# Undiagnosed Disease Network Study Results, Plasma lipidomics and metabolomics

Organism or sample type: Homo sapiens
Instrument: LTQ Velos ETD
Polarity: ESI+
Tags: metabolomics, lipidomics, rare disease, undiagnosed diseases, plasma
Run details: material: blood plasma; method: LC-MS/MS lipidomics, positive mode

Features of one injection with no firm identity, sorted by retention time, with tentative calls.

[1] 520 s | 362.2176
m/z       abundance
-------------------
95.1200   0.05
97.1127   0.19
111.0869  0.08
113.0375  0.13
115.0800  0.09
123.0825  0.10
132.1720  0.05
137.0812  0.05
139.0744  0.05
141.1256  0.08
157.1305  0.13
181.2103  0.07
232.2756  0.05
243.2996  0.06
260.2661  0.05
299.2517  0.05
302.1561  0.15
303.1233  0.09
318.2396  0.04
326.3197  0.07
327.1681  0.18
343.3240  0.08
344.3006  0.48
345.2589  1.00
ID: Ion formula C17H32NO7+; adduct and structure open. This scan alone may not settle the call.

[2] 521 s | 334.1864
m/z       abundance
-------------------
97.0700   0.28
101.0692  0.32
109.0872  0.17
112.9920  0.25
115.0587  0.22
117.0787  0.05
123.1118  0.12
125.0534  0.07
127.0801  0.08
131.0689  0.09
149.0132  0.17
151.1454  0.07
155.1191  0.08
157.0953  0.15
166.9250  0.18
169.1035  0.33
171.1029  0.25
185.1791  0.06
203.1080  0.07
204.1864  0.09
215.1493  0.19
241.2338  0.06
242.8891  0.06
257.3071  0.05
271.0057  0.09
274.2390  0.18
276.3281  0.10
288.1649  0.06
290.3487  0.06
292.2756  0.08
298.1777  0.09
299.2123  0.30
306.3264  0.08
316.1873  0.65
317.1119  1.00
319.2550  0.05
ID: Ion formula C15H28NO7+; adduct and structure open. This scan alone may not settle the call.

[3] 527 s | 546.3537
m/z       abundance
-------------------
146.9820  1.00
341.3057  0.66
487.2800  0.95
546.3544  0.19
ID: Likely the lipid LPC 18:0 (C26H54NO7P, [M+Na]+). (p = 0.74).
Peak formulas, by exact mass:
146.9820 C2H5NaO4P+
341.3057 C21H41O3+
487.2800 C23H45NaO7P+ loss of C3H9N
546.3544 precursor

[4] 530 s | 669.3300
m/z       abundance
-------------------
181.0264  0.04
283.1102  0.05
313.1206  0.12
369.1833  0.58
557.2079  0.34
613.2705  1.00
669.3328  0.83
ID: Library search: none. Candidate ion formulas, none certain: C41H46N2NaO5+ (100% of fragment height). Mass differences fit C4H8 to 613.2705.

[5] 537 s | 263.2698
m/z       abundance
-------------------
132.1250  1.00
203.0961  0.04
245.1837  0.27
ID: Ion formula probably C14H35N2O2+. This scan alone may not settle the call. (p = 0.73)

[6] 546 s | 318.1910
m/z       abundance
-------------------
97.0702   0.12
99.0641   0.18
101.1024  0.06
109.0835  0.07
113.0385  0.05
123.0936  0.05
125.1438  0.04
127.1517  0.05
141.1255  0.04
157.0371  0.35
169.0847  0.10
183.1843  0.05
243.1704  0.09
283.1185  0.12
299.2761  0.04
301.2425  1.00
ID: Ion formula C15H28NO6+; adduct and structure open. This scan alone may not settle the call. Much of the strong signal is not assigned to this ion.

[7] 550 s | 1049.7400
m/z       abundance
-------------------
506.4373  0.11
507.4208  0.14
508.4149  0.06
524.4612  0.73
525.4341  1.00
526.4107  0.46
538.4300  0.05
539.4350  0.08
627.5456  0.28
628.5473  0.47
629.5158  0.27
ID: Ion formula probably C52H109N2O14P2+. The selected precursor is its M+2 isotope peak.

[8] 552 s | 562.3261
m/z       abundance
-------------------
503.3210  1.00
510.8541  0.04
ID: Ion formula C26H54KNO7P+; adduct and structure open. This scan alone may not settle the call.
